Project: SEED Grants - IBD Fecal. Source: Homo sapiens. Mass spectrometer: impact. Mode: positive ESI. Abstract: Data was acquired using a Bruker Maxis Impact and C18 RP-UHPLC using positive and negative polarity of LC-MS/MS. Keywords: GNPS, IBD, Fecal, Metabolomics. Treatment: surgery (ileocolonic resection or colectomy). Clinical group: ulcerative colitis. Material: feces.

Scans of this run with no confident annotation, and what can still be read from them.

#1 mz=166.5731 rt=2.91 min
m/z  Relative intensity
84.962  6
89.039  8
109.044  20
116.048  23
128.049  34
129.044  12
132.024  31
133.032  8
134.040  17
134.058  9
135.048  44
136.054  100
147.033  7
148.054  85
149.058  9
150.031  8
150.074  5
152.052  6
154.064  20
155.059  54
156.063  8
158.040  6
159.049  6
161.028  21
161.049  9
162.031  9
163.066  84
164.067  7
Unknown.

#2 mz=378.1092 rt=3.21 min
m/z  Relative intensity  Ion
189.083  5
217.040  46  C11H6FN2O2+
218.048  6
257.071  34  C14H10FN2O2+
360.098  100  C17H15FN3O5+ loss of H2O
361.101  18
378.111  74  precursor
C17H17FN3O6+; most likely C17H16FN3O6 as [M+H]+. No structure assigned. Class: Carboxylic acids and derivatives. This scan alone may not settle the call.

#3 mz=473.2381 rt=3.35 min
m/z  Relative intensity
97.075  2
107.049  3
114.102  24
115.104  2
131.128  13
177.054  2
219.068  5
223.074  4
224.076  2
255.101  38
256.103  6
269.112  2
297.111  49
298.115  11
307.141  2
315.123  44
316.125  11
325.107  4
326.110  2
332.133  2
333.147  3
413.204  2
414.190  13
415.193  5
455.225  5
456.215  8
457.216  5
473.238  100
Neutral losses: H2O to 455.225. Small ions: 131.128 C5H15N4+, 107.049 C7H7O+. Tentative formulas, best first: C24H33N4O6+ (score 0.39, explains 96%).

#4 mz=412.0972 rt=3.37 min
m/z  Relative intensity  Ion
231.055  10
314.129  78  C17H17FN3O2+ loss of H2O4S
315.132  13
332.140  100  C17H19FN3O3+ loss of SO3
333.143  13
[M+H]+ of C17H18FN3O6S, probably sulfociprofloxacin, O=C(O)c1cn(C2CC2)c2cc(N3CCN(S(=O)(=O)O)CC3)c(F)cc2c1=O. Class: Quinolines and derivatives.
Possible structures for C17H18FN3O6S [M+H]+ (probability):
- sulfociprofloxacin, O=C(O)c1cn(C2CC2)c2cc(N3CCN(S(=O)(=O)O)CC3)c(F)cc2c1=O, p=0.77
- not listed, p=0.23

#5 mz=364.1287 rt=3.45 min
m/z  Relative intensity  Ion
102.053  10  C4H8NO2+
142.085  5  C7H12NO2+
205.041  5
217.038  27
230.049  25
231.052  6
245.068  6
346.120  100  C17H17FN3O4+ loss of H2O
347.116  19
364.128  81  precursor
Tentative composition C17H19FN3O5+.

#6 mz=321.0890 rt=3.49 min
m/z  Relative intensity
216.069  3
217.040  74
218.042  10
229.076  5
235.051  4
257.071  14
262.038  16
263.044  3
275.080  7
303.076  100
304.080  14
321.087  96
Reads as metal adduct ion.

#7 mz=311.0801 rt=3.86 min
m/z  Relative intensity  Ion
92.049  10  C6H6N+
108.044  40  C6H6NO+
141.051  5
154.060  10  C6H8N3O2+
155.067  8
156.010  31  C6H6NO2S+
156.076  100  C6H10N3O2+
157.077  5
173.057  7
218.021  7  C6H8N3O4S+ loss of C6H7N
230.079  5
245.101  11  C12H13N4O2+ loss of H2O2S
311.078  13  precursor
[M+H]+ of C12H14N4O4S, probably Sulfadimethoxine, COc1cc(NS(=O)(=O)c2ccc(N)cc2)nc(OC)n1. Class: Benzene and substituted derivatives.
Possible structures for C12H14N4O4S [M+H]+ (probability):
- Sulfadimethoxine, COc1cc(NS(=O)(=O)c2ccc(N)cc2)nc(OC)n1, p=0.79
- sulphamoprine, COc1cc(OC)nc(NS(=O)(=O)c2ccc(N)cc2)n1, p=0.09
- Sulfadoxine, COc1ncnc(NS(=O)(=O)c2ccc(N)cc2)c1OC, p=0.05
- not listed, p=0.07

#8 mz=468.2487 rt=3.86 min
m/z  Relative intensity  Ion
271.148  3
285.159  10  C17H21N2O2+
343.165  20
344.172  100
345.176  27
468.251  6  precursor
Tentative composition C26H34N3O5+. May be an in-source fragment.

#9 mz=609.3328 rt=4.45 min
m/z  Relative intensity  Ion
124.074  12  C7H10NO+
180.101  100  C10H14NO2+
181.106  15
182.079  7  C9H12NO3+
303.170  54
304.177  8  C20H22N3+
317.150  5  C22H21O2+
484.249  9  C31H34NO4+
606.327  6
C33H45N4O7+; most likely C33H44N4O7 as [M+H]+. No structure assigned. Class: Tetrapyrroles and derivatives. This scan alone may not settle the call.
Possible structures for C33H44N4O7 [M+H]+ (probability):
- CCC1=C(C)C(Cc2[nH]c(Cc3[nH]c(CC4NC(=O)C(C)=C4CCO)c(C)c3CCC(=O)O)c(CCC(=O)O)c2C)NC1=O, p=0.22
- CC=C1C(=O)NC(Cc2[nH]c(Cc3[nH]c(=CC4NC(=O)C(C)C4CC)c(=CO)c3CCC(=O)O)c(CCC(=O)O)c2C)C1C, p=0.03
- CCC1C(=O)NC(Cc2[nH]c(Cc3[nH]c(C=C4NC(=O)C(C)C4CC)c(C)c3CCC(=O)O)c(CCC(=O)O)c2C)C1=CO, p=0.03
- not listed, p=0.72

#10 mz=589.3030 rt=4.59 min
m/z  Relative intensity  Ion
299.137  5  C17H19N2O3+
333.183  8  C23H25O2+
343.170  10
346.191  15  C22H24N3O+
347.198  6
348.206  16  C22H26N3O+
349.204  3
388.279  5
392.197  9
393.203  6
405.203  8
406.217  14
407.212  4
421.236  24
422.237  4
447.217  7
448.220  5
462.197  6  C26H28N3O5+
464.217  100
465.224  94  C28H33O6+
466.230  40
467.238  18
558.017  6
586.045  4
589.302  26  precursor
C33H41N4O6+; most likely C33H40N4O6 as [M+H]+. No structure assigned. Class: Tetrapyrroles and derivatives.
Possible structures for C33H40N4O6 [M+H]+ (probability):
- CC=C1C(=CC2=NC(=Cc3[nH]c(CC4NC(=O)C(CC)=C4C)c(C)c3CCC(=O)O)C(CCC(=O)O)=C2C)NC(=O)C1C (in silico), p=0.13
- not listed, p=0.87

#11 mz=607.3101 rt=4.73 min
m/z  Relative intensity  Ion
148.074  31  C9H10NO+
149.080  5
166.085  100  C9H12NO2+
167.088  11
180.103  10
273.159  23  C16H21N2O2+
291.170  27
292.174  10
299.140  4  C22H19O+
301.153  7  C17H21N2O3+
302.151  4  C21H20NO+
342.155  4
357.142  4
358.153  7  C22H20N3O2+
452.215  10
480.213  12
481.219  5  C28H33O7+
482.229  9
C33H43N4O7+; most likely C33H42N4O7 as [M+H]+. No structure assigned. Class: Tetrapyrroles and derivatives.

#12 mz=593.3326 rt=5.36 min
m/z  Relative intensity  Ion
124.074  6  C7H10NO+
180.101  100  C10H14NO2+
181.104  15
303.167  63  C17H23N2O3+
304.174  14  C14H26NO6+
343.164  36  C19H23N2O4+
344.171  15  C22H22N3O+
468.253  16  C31H34NO3+
591.324  5
Tentatively Urobilinogen, CCC1=C(C)C(Cc2[nH]c(Cc3[nH]c(CC4NC(=O)C(C)=C4CC)c(C)c3CCC(=O)O)c(CCC(=O)O)c2C)NC1=O (C33H44N4O6, [M+H]+). Class: Tetrapyrroles and derivatives.
Possible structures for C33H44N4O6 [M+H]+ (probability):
- Urobilinogen, CCC1=C(C)C(Cc2[nH]c(Cc3[nH]c(CC4NC(=O)C(C)=C4CC)c(C)c3CCC(=O)O)c(CCC(=O)O)c2C)NC1=O, p=0.65
- CCC1=C(C)C(Cc2[nH]c(Cc3[nH]c(CC4NC(=O)C(CC)=C4C)c(C)c3CCC(=O)O)c(CCC(=O)O)c2C)NC1=O, p=0.06
- not listed, p=0.29

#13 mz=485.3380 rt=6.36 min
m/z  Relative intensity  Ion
425.314  21  C27H41N2O2+ loss of C2H4O2
426.327  6
467.324  35  C29H43N2O3+ loss of H2O
468.332  16
483.337  5
485.338  100  precursor
Tentative composition C29H45N2O4+.

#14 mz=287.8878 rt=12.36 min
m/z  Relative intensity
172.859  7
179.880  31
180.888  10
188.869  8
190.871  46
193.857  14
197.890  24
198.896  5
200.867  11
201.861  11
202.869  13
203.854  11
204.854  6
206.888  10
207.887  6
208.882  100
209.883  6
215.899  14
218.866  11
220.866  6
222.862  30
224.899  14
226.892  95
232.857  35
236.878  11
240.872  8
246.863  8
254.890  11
Reads as inorganic or metal-containing ion.

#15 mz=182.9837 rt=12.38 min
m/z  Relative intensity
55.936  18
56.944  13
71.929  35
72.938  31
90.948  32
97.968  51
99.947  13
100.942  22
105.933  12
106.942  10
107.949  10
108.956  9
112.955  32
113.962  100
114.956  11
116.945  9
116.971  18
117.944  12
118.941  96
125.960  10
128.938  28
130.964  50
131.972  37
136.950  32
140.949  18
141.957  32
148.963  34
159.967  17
Reads as inorganic or metal-containing ion.
